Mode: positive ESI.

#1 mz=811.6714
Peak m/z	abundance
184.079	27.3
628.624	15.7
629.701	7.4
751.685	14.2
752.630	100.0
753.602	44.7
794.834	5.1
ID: Ion formula C47H92N2O6P+; adduct and structure open. A better scan would help confirm this. Retention time: 1343 s.

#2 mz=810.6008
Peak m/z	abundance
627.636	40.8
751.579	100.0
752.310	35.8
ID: Ion formula C44H86NNaO8P+; adduct and structure open. A better scan would help confirm this. Retention time: 1328 s.

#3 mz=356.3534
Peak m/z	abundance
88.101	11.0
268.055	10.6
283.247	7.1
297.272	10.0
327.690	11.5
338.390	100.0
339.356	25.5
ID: Tentative composition C22H46NO2+. Some main peaks are unassigned, so the spectrum may be mixed. Retention time: 1357 s.

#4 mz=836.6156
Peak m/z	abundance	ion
146.983	100.0	C2H5NaO4P+
184.074	6.7
467.256	4.8	C23H41NaO6P+
631.570	42.3	C41H75O4+
653.552	68.2
777.545	19.1	C43H79NaO8P+
836.618	7.0	precursor
ID: C46H88NNaO8P+; most likely C46H88NO8P as [M+Na]+. No structure assigned. A better scan would help confirm this. Confidence 0.82. Retention time: 1338 s.

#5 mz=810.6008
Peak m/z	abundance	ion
146.982	100.0	C2H5NaO4P+
605.553	43.7	C39H73O4+
627.535	56.7
751.528	18.9	C41H77NaO8P+
810.602	6.9	precursor
ID: Ion formula C44H86NNaO8P+; adduct and structure open. A better scan would help confirm this. Confidence 0.92. Retention time: 1328 s.

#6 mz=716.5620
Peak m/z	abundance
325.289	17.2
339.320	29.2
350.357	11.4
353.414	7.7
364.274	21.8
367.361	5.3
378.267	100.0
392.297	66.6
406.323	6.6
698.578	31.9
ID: Tentative composition C40H79NO7P+. Retention time: 1365 s.

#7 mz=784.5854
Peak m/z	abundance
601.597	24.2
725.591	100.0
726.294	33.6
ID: Tentative composition C42H84NNaO8P+. A better scan would help confirm this. Retention time: 1326 s.

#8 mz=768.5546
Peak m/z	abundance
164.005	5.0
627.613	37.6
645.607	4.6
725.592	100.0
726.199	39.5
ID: Ion formula C41H80NNaO8P+; adduct and structure open. A better scan would help confirm this. Some main peaks are unassigned, so the spectrum may be mixed. Retention time: 1347 s.

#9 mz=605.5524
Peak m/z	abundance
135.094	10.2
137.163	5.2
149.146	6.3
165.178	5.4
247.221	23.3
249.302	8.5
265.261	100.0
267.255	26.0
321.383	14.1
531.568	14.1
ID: Ion formula C39H73O4+; adduct and structure open. A better scan would help confirm this. Some main peaks are unassigned, so the spectrum may be mixed. Retention time: 1357 s.

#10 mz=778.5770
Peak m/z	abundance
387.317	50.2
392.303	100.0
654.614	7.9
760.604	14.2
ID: Ion formula C45H81NO7P+; adduct and structure open. A better scan would help confirm this. Retention time: 1332 s.

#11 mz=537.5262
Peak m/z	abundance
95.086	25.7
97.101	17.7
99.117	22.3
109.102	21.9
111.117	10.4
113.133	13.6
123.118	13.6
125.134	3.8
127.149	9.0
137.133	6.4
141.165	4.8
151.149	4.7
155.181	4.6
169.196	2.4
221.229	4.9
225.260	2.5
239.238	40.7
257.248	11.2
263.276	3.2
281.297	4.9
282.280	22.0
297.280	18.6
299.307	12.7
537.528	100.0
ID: Ranked ion formulas (unconfirmed): C35H69O3+ (76% of fragment height). The first would be C35H68O3 as [M+H]+. If C35H69O3+: peaks explained: 297.280 C19H37O2+, 257.248 C16H33O2+, 239.238 C16H31O+, 169.196 C12H25+, 155.181 C11H23+, 151.149 C11H19+, 141.165 C10H21+, 137.133 C10H17+, 127.149 C9H19+, 125.134 C9H17+, 123.118 C9H15+, 113.133 C8H17+, 111.117 C8H15+, 109.102 C8H13+, 99.117 C7H15+, 97.101 C7H13+, 95.086 C7H11+. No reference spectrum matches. Retention time: 1359 s.

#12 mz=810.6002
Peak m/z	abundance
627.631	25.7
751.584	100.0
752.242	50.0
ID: Tentative composition C44H86NNaO8P+. A better scan would help confirm this. Retention time: 1338 s.

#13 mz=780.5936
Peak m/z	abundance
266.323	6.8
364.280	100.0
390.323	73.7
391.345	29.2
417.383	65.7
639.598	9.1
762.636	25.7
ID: Tentative composition C45H83NO7P+. A better scan would help confirm this. Retention time: 1360 s.

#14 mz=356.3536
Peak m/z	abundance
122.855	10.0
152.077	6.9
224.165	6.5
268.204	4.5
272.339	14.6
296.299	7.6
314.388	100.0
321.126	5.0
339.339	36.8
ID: Ion formula C22H46NO2+; adduct and structure open. Some main peaks are unassigned, so the spectrum may be mixed. Retention time: 1366 s.

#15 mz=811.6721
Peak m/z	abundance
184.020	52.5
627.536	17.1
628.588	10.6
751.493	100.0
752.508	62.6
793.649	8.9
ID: Tentative composition C47H92N2O6P+. Some main peaks are unassigned, so the spectrum may be mixed. Retention time: 1346 s.

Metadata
Species: Homo sapiens
Instrument: LTQ Orbitrap Velos
Study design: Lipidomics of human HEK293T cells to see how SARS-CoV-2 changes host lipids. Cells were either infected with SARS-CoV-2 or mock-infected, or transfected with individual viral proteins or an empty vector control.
This injection: treatment: viral protein S plasmid; material: cells; strain: HEK293T; time: 48 h
Project: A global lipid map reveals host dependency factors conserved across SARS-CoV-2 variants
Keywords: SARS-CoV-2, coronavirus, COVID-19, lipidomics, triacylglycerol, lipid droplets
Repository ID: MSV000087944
